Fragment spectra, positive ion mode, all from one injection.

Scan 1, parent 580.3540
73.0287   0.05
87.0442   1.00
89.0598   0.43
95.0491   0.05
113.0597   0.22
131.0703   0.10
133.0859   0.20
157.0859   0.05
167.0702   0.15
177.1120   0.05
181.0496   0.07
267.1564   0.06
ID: Best ion formula, uncertain: C24H54NO14+. RT = 2.0 min.
Assigned peaks: 181.0496 C9H9O4+; 177.1120 C8H17O4+; 167.0702 C9H11O3+; 157.0859 C8H13O3+; 133.0859 C6H13O3+; 131.0703 C6H11O3+; 113.0597 C6H9O2+; 95.0491 C6H7O+; 89.0598 C4H9O2+; 87.0442 C4H7O2+; 73.0287 C3H5O2+
Structure candidates for C24H50O14 [M+NH4]+, most likely first: OCCOCCOCCOCCOCCOCCOOCCOCCOCCOCCOCCOCCO: 0.20; OCCOCCOCCOCCOCCOCCOCCOCCOCCOCCOCCOCCOO: 0.05; not listed: 0.75

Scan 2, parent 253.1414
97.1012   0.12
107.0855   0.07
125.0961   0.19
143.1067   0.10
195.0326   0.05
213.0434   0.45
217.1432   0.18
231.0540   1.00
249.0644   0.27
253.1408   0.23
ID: By mass alone: 97.1012 C7H13+. RT = 2.0 min

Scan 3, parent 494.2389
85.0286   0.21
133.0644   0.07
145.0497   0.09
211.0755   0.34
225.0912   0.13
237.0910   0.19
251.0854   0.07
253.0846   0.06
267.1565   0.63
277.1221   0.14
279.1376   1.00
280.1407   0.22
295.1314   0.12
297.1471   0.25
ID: Likely formula C25H32O9 ([M+NH4]+, ion C25H36NO9+). RT = 2.0 min

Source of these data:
Organism: Homo sapiens
MS platform: Q Exactive
Study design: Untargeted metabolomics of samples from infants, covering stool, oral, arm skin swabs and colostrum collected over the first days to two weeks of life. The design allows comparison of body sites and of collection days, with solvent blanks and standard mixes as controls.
Material: arm skin swab
Method: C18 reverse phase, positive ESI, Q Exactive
Extract: ethanol-water (9:1)
Time: day 2
